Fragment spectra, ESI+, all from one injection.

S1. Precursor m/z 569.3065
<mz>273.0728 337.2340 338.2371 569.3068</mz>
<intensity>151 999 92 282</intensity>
<ann>"C13H14NaO5+" "C18H34NaO4+" "" "precursor"</ann>
Assignment: Ion C31H46NaO8+, likely [M+Na]+ of C31H46O8; structure open. Observed at 440 s.

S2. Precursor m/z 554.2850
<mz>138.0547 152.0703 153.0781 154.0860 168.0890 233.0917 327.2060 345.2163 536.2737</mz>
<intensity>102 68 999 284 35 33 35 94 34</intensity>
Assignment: Ranked ion formulas (unconfirmed): C30H40N3O7+, score 0.55. Top candidate: [M+H]+ of C30H39N3O7. If C30H40N3O7+: fragments: 345.2163 C20H29N2O3+, 154.0860 C8H12NO2+, 152.0703 C8H10NO2+, 138.0547 C7H8NO2+. Observed at 440 s.

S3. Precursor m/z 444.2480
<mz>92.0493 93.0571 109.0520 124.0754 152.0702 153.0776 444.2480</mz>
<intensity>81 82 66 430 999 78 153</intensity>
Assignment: Ranked ion formulas (unconfirmed): C24H34N3O5+, score 0.72. Top candidate: [M+H]+ of C24H33N3O5. If C24H34N3O5+: peaks explained: 152.0702 C8H10NO2+, 124.0754 C7H10NO+, 92.0493 C6H6N+. Observed at 443 s.

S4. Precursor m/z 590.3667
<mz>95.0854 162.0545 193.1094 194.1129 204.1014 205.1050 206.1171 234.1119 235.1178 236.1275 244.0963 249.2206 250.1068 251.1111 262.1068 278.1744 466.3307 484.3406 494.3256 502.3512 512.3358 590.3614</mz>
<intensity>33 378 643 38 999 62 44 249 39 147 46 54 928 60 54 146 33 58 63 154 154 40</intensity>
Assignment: Ranked ion formulas (unconfirmed): C33H52NO8+, score 0.80. If C33H52NO8+: peaks explained: 512.3358 C31H46NO5+, 502.3512 C30H48NO5+, 494.3256 C31H44NO4+, 484.3406 C30H46NO4+, 278.1744 C16H24NO3+, 262.1068 C14H16NO4+, 250.1068 C13H16NO4+, 249.2206 C17H29O+, 244.0963 C14H14NO3+, 236.1275 C13H18NO3+, 234.1119 C13H16NO3+, 206.1171 C12H16NO2+, 204.1014 C12H14NO2+, 162.0545 C9H8NO2+. Observed at 444 s.

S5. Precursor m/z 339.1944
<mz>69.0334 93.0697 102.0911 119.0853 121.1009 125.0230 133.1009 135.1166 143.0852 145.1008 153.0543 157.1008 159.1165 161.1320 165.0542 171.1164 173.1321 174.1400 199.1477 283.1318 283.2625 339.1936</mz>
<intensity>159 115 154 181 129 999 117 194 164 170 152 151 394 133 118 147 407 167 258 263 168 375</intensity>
<ann>"C4H5O+" "C7H9+" "" "C9H11+" "C9H13+" "C6H5O3+" "C10H13+" "C10H15+" "C11H11+" "C11H13+" "C8H9O3+" "C12H13+" "C12H15+" "C12H17+" "C9H9O3+" "C13H15+" "C13H17+" "C13H18+•" "C15H19+" "C18H19O3+ (C4H8 lost)" "" "precursor"</ann>
Assignment: Ion formula probably C22H27O3+. This spectrum alone may not be enough to confirm it. Observed at 445 s.

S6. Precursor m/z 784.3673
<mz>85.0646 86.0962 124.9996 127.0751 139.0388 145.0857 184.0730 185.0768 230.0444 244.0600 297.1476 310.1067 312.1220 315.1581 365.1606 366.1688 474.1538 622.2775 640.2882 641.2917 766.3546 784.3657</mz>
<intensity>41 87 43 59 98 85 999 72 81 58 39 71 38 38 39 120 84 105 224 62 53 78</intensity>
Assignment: Small ions: 145.0857 C7H13O3+, 139.0388 C7H7O3+, 127.0751 C7H11O2+, 86.0962 C5H12N+. Observed at 447 s.

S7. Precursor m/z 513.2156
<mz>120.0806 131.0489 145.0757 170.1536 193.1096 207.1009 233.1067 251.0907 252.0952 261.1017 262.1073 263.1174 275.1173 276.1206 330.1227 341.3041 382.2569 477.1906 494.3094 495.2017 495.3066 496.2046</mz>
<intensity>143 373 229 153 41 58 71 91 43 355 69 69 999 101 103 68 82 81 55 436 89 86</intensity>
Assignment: Small ions: 170.1536 C10H20NO+, 145.0757 C9H9N2+, 120.0806 C8H10N+. Observed at 447 s.

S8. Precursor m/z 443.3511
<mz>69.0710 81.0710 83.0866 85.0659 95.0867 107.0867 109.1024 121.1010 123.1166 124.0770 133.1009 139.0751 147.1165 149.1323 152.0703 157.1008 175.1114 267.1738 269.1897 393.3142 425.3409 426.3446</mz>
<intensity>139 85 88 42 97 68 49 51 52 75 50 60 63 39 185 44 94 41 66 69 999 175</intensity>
<ann>"" "" "" "" "" "" "" "C9H13+" "C9H15+" "" "C10H13+" "C8H11O2+" "C11H15+" "" "" "C12H13+" "C12H15O+" "" "C19H25O+" "C28H41O+ (CH6O2 lost)" "C29H45O2+ (H2O lost)" ""</ann>
Assignment: Ion C29H47O3+, likely [M+H]+ of C29H46O3; structure open. Observed at 452 s.

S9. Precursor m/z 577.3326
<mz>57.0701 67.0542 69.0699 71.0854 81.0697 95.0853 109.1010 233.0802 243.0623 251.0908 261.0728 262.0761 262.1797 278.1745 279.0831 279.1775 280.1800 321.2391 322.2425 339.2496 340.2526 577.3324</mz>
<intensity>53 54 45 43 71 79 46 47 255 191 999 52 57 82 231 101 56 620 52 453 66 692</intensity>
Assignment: Small ions: 95.0853 C7H11+, 81.0697 C6H9+, 67.0542 C5H7+, 57.0701 C4H9+. Observed at 452 s.

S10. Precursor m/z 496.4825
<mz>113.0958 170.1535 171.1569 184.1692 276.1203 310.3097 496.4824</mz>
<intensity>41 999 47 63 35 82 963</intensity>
<ann>"C7H13O+" "C10H20NO+" "" "C11H22NO+" "" "C20H40NO+" "precursor"</ann>
Assignment: Ion C30H62N3O2+, likely [M+H]+ of C30H61N3O2; structure open. Class: Fatty Acyls. This scan alone may not settle the call. Observed at 452 s.

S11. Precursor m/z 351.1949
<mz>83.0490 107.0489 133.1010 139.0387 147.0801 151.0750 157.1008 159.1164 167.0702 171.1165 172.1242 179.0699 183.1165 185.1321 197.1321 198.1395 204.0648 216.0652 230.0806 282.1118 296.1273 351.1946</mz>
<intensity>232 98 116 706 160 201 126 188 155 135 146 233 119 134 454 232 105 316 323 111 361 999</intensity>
<ann>"C5H7O+" "C7H7O+" "C10H13+" "C7H7O3+" "C10H11O+" "C9H11O2+" "C12H13+" "C12H15+" "C9H11O3+" "C13H15+" "C13H16+•" "C10H11O3+" "C14H15+" "C14H17+" "C15H17+" "C15H18+•" "" "" "" "" "" "precursor"</ann>
Assignment: Ion formula probably C23H27O3+. Observed at 456 s.

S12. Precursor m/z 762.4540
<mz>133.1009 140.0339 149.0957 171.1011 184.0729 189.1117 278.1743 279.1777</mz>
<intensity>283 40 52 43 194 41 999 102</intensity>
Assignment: Small ions: 149.0957 C10H13O+, 133.1009 C10H13+. Observed at 459 s.

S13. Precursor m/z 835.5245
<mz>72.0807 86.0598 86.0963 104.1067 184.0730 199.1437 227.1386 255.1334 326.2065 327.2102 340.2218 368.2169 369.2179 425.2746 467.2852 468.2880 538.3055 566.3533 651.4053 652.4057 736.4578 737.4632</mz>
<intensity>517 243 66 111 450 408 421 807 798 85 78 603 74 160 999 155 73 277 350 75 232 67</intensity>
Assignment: Small ions: 104.1067 C5H14NO+, 86.0963 C5H12N+, 86.0598 C4H8NO+, 72.0807 C4H10N+. Observed at 462 s.

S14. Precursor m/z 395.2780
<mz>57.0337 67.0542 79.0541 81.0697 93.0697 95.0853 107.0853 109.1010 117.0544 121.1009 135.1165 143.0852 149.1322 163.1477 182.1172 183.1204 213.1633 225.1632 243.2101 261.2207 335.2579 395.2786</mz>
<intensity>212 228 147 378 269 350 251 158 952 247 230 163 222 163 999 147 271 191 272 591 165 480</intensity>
<ann>"C3H5O+" "C5H7+" "C6H7+" "C6H9+" "C7H9+" "C7H11+" "C8H11+" "C8H13+" "C5H9O3+" "C9H13+" "C10H15+" "C11H11+" "C11H17+" "C12H19+" "" "" "C16H21+" "" "C18H27+" "C18H29O+" "C21H35O3+ (C2H4O2 lost)" "precursor"</ann>
Assignment: Composition C23H39O5+; not identified further. Class: Glycerolipids. Observed at 464 s.

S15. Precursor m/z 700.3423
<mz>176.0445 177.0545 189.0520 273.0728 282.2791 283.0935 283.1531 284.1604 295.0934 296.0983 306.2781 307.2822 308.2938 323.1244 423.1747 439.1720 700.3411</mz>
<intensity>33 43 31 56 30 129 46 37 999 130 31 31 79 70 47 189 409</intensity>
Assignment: No confident match or formula. Observed at 465 s.

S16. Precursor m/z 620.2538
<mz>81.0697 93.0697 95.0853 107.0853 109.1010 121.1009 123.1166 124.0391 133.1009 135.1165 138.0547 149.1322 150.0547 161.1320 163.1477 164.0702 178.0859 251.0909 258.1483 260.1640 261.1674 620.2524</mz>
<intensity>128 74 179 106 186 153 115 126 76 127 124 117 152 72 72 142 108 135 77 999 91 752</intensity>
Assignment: Ranked ion formulas (unconfirmed): C27H42NO15+, score 0.84. If C27H42NO15+: fragment formulas: 260.1640 C16H22NO2+, 258.1483 C16H20NO2+, 251.0909 C13H15O5+, 178.0859 C10H12NO2+, 164.0702 C9H10NO2+, 163.1477 C12H19+, 161.1320 C12H17+, 150.0547 C8H8NO2+, 149.1322 C11H17+, 135.1165 C10H15+, 133.1009 C10H13+, 123.1166 C9H15+, 121.1009 C9H13+, 109.1010 C8H13+, 107.0853 C8H11+, 95.0853 C7H11+, 93.0697 C7H9+, 81.0697 C6H9+. Observed at 468 s.

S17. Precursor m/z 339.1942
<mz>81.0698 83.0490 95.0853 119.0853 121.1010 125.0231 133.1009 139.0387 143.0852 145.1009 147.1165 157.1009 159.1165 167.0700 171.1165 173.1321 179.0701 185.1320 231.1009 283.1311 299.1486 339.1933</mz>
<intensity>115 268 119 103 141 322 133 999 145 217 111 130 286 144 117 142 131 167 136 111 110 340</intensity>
<ann>"C6H9+" "C5H7O+" "C7H11+" "C9H11+" "C9H13+" "C6H5O3+" "C10H13+" "C7H7O3+" "C11H11+" "C11H13+" "C11H15+" "C12H13+" "C12H15+" "C9H11O3+" "C13H15+" "C13H17+" "C10H11O3+" "C14H17+" "C14H15O3+" "C18H19O3+ (C4H8 lost)" "" "precursor"</ann>
Assignment: Ion formula probably C22H27O3+. Observed at 471 s.

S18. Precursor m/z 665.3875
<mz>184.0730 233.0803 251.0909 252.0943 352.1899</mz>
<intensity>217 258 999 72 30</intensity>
<ann>"C9H12O4+•" "C13H13O4+" "C13H15O5+" "" ""</ann>
Assignment: Ion formula probably C36H57O11+. Observed at 472 s.

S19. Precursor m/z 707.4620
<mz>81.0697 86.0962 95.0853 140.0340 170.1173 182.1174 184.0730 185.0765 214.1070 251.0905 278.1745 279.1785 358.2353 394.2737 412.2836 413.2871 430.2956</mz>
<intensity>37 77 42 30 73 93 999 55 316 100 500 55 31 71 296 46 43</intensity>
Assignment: Small ions: 170.1173 C9H16NO2+, 86.0962 C5H12N+. Ranked ion formulas (unconfirmed): C42H63N2O7+, score 0.19. Observed at 472 s.

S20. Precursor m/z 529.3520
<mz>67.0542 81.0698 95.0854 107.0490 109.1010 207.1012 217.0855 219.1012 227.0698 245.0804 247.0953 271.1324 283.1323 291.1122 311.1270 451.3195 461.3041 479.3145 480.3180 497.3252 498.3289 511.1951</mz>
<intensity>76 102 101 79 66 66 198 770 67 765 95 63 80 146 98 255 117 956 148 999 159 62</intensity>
<ann>"C5H7+" "C6H9+" "C7H11+" "C7H7O+" "C8H13+" "C12H15O3+" "C13H13O3+" "C13H15O3+" "C14H11O3+" "C14H13O4+" "C14H15O4+" "C17H19O3+" "C18H19O3+" "" "" "C30H43O3+ (C2H6O3 lost)" "C31H41O3+ (CH8O3 lost)" "C31H43O4+ (CH6O2 lost)" "" "C31H45O5+ (CH4O lost)" "" ""</ann>
Assignment: Ion formula probably C32H49O6+. Observed at 475 s.

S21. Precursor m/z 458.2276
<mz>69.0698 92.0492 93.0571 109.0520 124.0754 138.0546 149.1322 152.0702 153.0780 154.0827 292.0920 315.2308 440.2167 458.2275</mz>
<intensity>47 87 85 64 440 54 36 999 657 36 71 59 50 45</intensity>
<ann>"C5H9+" "C6H6N+" "" "" "C7H10NO+" "C7H8NO2+" "" "C8H10NO2+" "C8H11NO2+•" "" "C13H14N3O5+" "C21H31O2+" "C24H30N3O5+ (H2O lost)" "precursor"</ann>
Assignment: Ion C24H32N3O6+, likely [M+H]+ of C24H31N3O6; structure open. Observed at 478 s.

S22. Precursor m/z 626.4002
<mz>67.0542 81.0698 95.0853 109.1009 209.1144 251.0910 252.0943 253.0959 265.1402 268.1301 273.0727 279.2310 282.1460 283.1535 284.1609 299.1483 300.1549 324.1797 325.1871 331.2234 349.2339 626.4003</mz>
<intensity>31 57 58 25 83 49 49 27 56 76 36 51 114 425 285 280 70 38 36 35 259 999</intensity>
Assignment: Small ions: 109.1009 C8H13+, 95.0853 C7H11+, 81.0698 C6H9+, 67.0542 C5H7+. Observed at 480 s.

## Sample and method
Source given for the study: Alternaria
Instrument: Q Exactive
Preparation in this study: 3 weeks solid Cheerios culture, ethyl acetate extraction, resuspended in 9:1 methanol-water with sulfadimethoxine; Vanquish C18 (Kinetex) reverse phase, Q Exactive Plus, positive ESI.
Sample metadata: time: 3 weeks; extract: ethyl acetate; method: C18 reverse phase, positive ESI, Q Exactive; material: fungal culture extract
Title: Chemical and Genetic Fungal Diversity
